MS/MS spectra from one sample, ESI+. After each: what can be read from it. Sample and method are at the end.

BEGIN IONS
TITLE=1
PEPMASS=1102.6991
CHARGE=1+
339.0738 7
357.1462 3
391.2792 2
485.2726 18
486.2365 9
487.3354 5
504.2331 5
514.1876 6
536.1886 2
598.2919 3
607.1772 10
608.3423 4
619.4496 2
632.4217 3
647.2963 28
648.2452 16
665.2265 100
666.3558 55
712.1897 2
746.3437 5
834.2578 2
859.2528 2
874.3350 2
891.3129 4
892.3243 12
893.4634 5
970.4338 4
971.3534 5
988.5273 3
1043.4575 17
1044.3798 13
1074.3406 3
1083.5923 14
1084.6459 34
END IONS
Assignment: Tentatively Aureobasidin A, CCC(C)C1NC(=O)C2CCCN2C(=O)C(Cc2ccccc2)N(C)C(=O)C(Cc2ccccc2)NC(=O)C(C(C)C)N(C)C(=O)C(C(C)CC)OC(=O)C(C(C)(C)O)N(C)C(=O)C(CC(C)C)NC(=O)C(C(C)C)N(C)C1=O or a related isomer (C60H92N8O11, [M+H]+). What was isolated is the M+1 isotope of that ion. Retention time: 678 s. CE 35.

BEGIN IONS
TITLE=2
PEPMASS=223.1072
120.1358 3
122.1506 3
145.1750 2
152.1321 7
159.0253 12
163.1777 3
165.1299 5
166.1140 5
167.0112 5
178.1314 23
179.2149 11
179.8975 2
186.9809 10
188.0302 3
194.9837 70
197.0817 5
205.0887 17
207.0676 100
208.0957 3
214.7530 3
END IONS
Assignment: Ion formula probably C11H15N2O3+. This ion alone may not settle the call. Much of the strong signal is not assigned to this ion. Retention time: 711 s. CE 35.

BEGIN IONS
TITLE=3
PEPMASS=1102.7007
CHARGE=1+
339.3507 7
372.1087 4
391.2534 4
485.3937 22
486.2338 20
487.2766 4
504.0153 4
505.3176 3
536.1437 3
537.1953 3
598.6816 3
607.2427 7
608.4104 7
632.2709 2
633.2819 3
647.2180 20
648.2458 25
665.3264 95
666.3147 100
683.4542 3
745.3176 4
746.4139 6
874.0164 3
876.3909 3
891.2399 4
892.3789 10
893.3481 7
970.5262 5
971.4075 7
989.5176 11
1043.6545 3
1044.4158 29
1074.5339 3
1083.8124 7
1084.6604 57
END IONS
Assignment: Tentatively Aureobasidin A, CCC(C)C1NC(=O)C2CCCN2C(=O)C(Cc2ccccc2)N(C)C(=O)C(Cc2ccccc2)NC(=O)C(C(C)C)N(C)C(=O)C(C(C)CC)OC(=O)C(C(C)(C)O)N(C)C(=O)C(CC(C)C)NC(=O)C(C(C)C)N(C)C1=O or a related isomer (C60H92N8O11, [M+H]+). What was isolated is the M+1 isotope of that ion. Retention time: 703 s. CE 35.

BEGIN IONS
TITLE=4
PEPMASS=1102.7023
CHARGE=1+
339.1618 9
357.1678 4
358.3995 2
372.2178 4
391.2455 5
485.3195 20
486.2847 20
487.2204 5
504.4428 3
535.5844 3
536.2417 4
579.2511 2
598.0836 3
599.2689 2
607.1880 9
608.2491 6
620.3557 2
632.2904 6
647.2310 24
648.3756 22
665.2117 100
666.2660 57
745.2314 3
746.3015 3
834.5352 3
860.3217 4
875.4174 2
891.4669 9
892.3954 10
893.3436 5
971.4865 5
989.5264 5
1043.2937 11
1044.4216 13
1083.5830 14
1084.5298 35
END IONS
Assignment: Tentatively Aureobasidin A, CCC(C)C1NC(=O)C2CCCN2C(=O)C(Cc2ccccc2)N(C)C(=O)C(Cc2ccccc2)NC(=O)C(C(C)C)N(C)C(=O)C(C(C)CC)OC(=O)C(C(C)(C)O)N(C)C(=O)C(CC(C)C)NC(=O)C(C(C)C)N(C)C1=O or a related isomer (C60H92N8O11, [M+H]+). What was isolated is the M+1 isotope of that ion. Retention time: 672 s. CE 35.

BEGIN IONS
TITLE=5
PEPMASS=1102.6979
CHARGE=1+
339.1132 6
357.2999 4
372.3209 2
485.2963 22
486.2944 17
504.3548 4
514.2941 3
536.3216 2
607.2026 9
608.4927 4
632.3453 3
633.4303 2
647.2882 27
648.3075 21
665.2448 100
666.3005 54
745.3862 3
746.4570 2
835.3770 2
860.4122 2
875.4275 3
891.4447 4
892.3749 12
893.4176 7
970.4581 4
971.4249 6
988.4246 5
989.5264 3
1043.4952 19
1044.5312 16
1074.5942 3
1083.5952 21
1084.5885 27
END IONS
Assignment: Tentatively Aureobasidin A, CCC(C)C1NC(=O)C2CCCN2C(=O)C(Cc2ccccc2)N(C)C(=O)C(Cc2ccccc2)NC(=O)C(C(C)C)N(C)C(=O)C(C(C)CC)OC(=O)C(C(C)(C)O)N(C)C(=O)C(CC(C)C)NC(=O)C(C(C)C)N(C)C1=O or a related isomer (C60H92N8O11, [M+H]+). What was isolated is the M+1 isotope of that ion. Retention time: 676 s. CE 35.

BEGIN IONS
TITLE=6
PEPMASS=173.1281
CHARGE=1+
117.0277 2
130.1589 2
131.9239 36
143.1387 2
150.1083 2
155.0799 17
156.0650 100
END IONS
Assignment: Ion formula probably C8H17N2O2+. A better scan would help confirm this. Much of the strong signal is not assigned to this ion. Retention time: 704 s. CE 35.

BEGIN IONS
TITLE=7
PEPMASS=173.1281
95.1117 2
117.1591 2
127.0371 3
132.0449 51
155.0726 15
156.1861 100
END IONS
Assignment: Ion formula probably C8H17N2O2+. A better scan would help confirm this. Much of the strong signal is not assigned to this ion. Retention time: 702 s. CE 35.

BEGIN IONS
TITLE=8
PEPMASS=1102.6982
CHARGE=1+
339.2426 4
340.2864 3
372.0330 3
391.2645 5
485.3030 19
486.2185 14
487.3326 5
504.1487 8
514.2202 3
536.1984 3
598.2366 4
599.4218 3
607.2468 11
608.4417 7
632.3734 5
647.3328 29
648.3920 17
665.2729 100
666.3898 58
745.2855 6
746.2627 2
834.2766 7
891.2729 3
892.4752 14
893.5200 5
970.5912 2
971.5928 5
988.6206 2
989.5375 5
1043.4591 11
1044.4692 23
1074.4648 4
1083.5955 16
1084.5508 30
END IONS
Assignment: Tentatively Aureobasidin A, CCC(C)C1NC(=O)C2CCCN2C(=O)C(Cc2ccccc2)N(C)C(=O)C(Cc2ccccc2)NC(=O)C(C(C)C)N(C)C(=O)C(C(C)CC)OC(=O)C(C(C)(C)O)N(C)C(=O)C(CC(C)C)NC(=O)C(C(C)C)N(C)C1=O or a related isomer (C60H92N8O11, [M+H]+). What was isolated is the M+1 isotope of that ion. Retention time: 670 s. CE 35.

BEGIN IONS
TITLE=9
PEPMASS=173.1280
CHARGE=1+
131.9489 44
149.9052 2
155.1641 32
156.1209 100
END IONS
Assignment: Ion formula probably C8H17N2O2+. A better scan would help confirm this. Much of the strong signal is not assigned to this ion. Retention time: 706 s. CE 35.

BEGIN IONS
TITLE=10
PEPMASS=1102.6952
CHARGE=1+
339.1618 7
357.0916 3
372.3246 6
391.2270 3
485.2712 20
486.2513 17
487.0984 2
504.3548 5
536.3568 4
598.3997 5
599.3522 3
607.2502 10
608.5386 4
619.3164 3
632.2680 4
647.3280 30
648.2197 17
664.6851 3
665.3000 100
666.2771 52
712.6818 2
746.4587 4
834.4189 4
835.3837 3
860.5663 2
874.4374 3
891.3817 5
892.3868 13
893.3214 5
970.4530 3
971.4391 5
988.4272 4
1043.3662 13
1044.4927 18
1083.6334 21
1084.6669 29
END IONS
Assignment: Tentatively Aureobasidin A, CCC(C)C1NC(=O)C2CCCN2C(=O)C(Cc2ccccc2)N(C)C(=O)C(Cc2ccccc2)NC(=O)C(C(C)C)N(C)C(=O)C(C(C)CC)OC(=O)C(C(C)(C)O)N(C)C(=O)C(CC(C)C)NC(=O)C(C(C)C)N(C)C1=O or a related isomer (C60H92N8O11, [M+H]+). What was isolated is the M+1 isotope of that ion. Retention time: 666 s. CE 35.

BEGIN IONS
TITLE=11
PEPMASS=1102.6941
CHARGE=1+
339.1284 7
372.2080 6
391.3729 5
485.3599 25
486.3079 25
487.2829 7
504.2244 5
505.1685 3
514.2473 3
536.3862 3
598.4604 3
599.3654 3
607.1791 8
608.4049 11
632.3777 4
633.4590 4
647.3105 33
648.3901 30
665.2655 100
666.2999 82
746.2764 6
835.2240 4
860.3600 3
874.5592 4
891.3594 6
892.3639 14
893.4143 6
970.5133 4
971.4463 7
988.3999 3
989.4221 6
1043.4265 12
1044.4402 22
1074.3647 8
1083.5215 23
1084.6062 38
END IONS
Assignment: Tentatively Aureobasidin A, CCC(C)C1NC(=O)C2CCCN2C(=O)C(Cc2ccccc2)N(C)C(=O)C(Cc2ccccc2)NC(=O)C(C(C)C)N(C)C(=O)C(C(C)CC)OC(=O)C(C(C)(C)O)N(C)C(=O)C(CC(C)C)NC(=O)C(C(C)C)N(C)C1=O or a related isomer (C60H92N8O11, [M+H]+). What was isolated is the M+1 isotope of that ion. Retention time: 680 s. CE 35.

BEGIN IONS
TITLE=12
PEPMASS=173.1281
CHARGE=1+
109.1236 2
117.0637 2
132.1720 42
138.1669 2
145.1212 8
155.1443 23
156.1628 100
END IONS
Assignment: Ion formula probably C8H17N2O2+. A better scan would help confirm this. Much of the strong signal is not assigned to this ion. Retention time: 714 s. CE 35.

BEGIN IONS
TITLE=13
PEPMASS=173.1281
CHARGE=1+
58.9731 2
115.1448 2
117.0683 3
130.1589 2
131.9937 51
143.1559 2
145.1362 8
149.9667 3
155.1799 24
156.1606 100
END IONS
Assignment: Ion formula probably C8H17N2O2+. A better scan would help confirm this. Much of the strong signal is not assigned to this ion. Retention time: 708 s. CE 35.

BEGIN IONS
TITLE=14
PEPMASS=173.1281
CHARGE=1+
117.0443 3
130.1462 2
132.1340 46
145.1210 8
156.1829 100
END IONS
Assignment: Ion formula probably C8H17N2O2+. A better scan would help confirm this. Much of the strong signal is not assigned to this ion. Retention time: 712 s. CE 35.

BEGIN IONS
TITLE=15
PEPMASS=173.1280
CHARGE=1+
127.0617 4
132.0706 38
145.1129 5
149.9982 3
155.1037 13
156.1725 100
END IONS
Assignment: Ion formula probably C8H17N2O2+. A better scan would help confirm this. Much of the strong signal is not assigned to this ion. Retention time: 709 s. CE 35.

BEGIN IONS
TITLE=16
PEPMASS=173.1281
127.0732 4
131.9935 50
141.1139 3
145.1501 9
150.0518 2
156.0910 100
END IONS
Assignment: Ion formula probably C8H17N2O2+. A better scan would help confirm this. Much of the strong signal is not assigned to this ion. Retention time: 700 s. CE 35.

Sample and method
Organism listed for the study: Brassica oleracea var. capitata
Acquired on: LTQ-FT (Thermo Fisher Scientific)
Run details: tissue: leaf; organism: Brassica oleracea var. capitata; cultivar: Satsukiou
Project: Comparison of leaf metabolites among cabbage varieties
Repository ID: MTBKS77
